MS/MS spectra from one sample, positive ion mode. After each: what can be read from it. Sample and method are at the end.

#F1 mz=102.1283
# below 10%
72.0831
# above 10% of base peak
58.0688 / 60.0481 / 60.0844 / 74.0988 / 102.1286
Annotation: Ion formula probably C6H16N+. May be an in-source fragment. Observed at 703 s.

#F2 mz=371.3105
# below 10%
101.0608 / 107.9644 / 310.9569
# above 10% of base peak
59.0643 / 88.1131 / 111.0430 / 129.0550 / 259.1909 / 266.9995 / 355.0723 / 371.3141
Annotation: Low-mass fragments fit 101.0608 C5H9O2+, 88.1131 C5H14N+. Observed at 843 s.

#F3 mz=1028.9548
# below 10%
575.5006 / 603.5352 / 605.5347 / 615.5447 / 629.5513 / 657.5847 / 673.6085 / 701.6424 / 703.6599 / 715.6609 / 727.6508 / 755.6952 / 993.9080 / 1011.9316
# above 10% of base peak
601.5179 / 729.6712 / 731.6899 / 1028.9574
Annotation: The ion is C66H126NO6+. Observed at 700 s.

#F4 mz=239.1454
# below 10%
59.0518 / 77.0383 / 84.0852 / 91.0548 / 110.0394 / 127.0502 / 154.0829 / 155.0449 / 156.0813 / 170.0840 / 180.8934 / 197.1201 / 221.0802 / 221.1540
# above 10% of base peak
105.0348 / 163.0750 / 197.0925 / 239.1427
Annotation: Low-mass fragments fit 91.0548 C7H7+, 77.0383 C6H5+. Observed at 1070 s.

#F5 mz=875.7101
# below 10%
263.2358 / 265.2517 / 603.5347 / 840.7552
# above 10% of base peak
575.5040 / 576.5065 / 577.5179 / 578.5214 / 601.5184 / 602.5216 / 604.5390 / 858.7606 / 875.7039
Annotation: Ion formula probably C55H96NaO6+. Observed at 727 s.

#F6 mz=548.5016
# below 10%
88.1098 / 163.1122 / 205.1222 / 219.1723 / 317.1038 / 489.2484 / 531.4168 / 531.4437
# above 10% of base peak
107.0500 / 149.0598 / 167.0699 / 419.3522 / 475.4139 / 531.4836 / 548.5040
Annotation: [M+NH4]+ of C35H62O3; probably Irganox 1076, CCCCCCCCCCCCCCCCCCOC(=O)CCc1cc(C(C)(C)C)c(O)c(C(C)(C)C)c1 or a near isomer. Observed at 1027 s.
Possible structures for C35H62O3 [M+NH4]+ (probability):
- Irganox 1076, CCCCCCCCCCCCCCCCCCOC(=O)CCc1cc(C(C)(C)C)c(O)c(C(C)(C)C)c1 (0.39)
- octadecyl 3-(2,3-ditert-butyl-4-hydroxyphenyl)propanoate, CCCCCCCCCCCCCCCCCCOC(=O)CCc1ccc(O)c(C(C)(C)C)c1C(C)(C)C (0.03)
- none of these (0.58)

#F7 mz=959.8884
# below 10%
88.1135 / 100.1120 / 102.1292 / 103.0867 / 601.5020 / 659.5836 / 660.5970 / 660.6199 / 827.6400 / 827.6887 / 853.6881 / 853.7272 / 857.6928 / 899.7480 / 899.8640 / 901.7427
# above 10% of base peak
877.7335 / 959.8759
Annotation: Low-mass fragments fit 103.0867 C4H11N2O+, 100.1120 C6H14N+, 88.1135 C5H14N+. Observed at 985 s.

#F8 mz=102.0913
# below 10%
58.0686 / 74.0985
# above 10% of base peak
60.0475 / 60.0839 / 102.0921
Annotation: Ion formula probably C5H12NO+. Observed at 1078 s.

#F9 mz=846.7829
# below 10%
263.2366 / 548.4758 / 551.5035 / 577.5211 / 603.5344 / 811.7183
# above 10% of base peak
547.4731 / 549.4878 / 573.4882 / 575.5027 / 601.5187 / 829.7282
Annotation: Fragment formulas: 575.5027 C37H67O4+, 549.4878 C35H65O4+, 547.4731 C35H63O4+. Ion formula probably C54H104NO5+. Observed at 764 s.

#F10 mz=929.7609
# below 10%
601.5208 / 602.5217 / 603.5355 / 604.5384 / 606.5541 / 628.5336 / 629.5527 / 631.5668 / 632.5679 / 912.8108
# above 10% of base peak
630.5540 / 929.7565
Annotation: Ion formula probably C59H102NaO6+. Observed at 747 s.

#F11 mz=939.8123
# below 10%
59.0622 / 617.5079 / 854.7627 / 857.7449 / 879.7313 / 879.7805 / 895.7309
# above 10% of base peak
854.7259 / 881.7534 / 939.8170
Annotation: Ion formula probably C59H107N2O6+. Another ion of the same compound would help confirm this. Observed at 722 s.

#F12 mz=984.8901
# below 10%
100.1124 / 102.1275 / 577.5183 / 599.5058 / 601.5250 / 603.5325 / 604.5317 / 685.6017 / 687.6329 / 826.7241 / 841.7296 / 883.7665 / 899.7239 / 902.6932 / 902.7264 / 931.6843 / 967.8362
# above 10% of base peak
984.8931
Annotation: Ion formula probably C63H118NO6+. Likely class: Glycerolipids. Observed at 774 s.

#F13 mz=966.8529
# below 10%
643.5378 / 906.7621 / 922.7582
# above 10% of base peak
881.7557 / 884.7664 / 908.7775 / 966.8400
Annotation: Ion formula probably C62H112NO6+. Observed at 750 s.

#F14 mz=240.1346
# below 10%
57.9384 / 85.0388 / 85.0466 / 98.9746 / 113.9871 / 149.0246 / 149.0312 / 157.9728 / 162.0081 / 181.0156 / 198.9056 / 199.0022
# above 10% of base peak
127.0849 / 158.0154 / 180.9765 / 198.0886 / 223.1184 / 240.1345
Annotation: Mass differences fit C3H6 to 198.0886. Low-mass fragments fit 85.0388 C3H5N2O+. Observed at 1092 s.

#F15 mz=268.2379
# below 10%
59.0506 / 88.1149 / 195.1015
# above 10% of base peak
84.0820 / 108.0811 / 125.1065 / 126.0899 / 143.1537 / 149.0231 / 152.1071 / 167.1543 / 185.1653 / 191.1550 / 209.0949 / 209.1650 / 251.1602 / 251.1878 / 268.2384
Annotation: Mass differences fit C3H9N to 209.1650. Low-mass fragments fit 167.1543 C10H19N2+, 143.1537 C8H19N2+, 108.0811 C7H10N+, 84.0820 C5H10N+. Observed at 793 s.

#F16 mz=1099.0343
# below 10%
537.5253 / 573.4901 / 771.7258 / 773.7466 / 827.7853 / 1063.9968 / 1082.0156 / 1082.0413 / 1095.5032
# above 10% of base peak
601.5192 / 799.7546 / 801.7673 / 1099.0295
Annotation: Ion formula probably C71H136NO6+. Observed at 762 s.

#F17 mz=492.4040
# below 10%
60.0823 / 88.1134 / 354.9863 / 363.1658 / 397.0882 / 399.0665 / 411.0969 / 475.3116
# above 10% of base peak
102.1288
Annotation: Tentative formulas, best first: C30H54NO4+ (46% of fragment height). Low-mass fragments fit 102.1288 C6H16N+. Observed at 695 s.

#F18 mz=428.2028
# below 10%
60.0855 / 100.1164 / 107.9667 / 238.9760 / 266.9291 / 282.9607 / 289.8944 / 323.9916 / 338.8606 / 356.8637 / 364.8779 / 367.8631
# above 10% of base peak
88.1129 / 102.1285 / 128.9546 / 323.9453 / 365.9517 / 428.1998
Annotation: Low-mass fragments fit 102.1285 C6H16N+, 88.1129 C5H14N+. Observed at 890 s.

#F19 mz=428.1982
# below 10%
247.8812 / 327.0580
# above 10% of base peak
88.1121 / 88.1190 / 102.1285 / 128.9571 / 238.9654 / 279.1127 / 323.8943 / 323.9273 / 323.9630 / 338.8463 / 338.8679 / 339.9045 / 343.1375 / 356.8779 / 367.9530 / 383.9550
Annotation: Low-mass fragments fit 102.1285 C6H16N+, 88.1121 C5H14N+. Observed at 1057 s.

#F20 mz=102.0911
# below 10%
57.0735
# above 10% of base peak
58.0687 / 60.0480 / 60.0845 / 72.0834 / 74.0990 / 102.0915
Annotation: Ion formula probably C5H12NO+. Observed at 909 s.

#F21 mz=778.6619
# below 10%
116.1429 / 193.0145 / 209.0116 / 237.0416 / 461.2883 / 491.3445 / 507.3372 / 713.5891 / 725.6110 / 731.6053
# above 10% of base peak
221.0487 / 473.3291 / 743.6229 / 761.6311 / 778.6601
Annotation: Mass differences fit H2O + NH3 to 743.6229. Low-mass fragments fit 116.1429 C7H18N+. Observed at 827 s.

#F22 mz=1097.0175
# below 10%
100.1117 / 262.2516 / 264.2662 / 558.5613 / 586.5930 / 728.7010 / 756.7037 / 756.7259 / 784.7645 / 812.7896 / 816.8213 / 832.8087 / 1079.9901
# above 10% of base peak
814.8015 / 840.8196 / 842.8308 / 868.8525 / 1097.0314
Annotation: Peaks explained: 868.8525 C58H110NO3+, 840.8196 C56H106NO3+, 814.8015 C54H104NO3+. Ion formula probably C71H134NO6+. Observed at 695 s.

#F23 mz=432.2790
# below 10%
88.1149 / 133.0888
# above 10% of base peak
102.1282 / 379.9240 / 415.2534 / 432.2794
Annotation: Ion formula probably C18H42NO10+. The call may need more than this one scan. Observed at 861 s.

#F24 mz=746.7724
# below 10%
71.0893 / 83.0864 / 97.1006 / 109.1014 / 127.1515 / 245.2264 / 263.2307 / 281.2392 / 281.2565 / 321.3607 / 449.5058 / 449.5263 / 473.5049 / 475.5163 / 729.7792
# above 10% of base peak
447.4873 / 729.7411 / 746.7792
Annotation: Low-mass fragments fit 109.1014 C8H13+, 97.1006 C7H13+, 83.0864 C6H11+. Observed at 695 s.

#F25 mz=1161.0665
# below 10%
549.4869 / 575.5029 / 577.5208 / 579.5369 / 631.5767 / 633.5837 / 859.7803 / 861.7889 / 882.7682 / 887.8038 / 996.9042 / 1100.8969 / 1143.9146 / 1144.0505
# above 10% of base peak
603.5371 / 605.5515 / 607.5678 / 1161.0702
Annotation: Main product ions: 1144.0505 C73H139O8+, 887.8038 C57H107O6+, 861.7889 C55H105O6+, 859.7803 C55H103O6+. Ion formula probably C73H142NO8+. Observed at 705 s.

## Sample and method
Sample metadata: run type: pooled QC; method: positive ion mode
Dataset: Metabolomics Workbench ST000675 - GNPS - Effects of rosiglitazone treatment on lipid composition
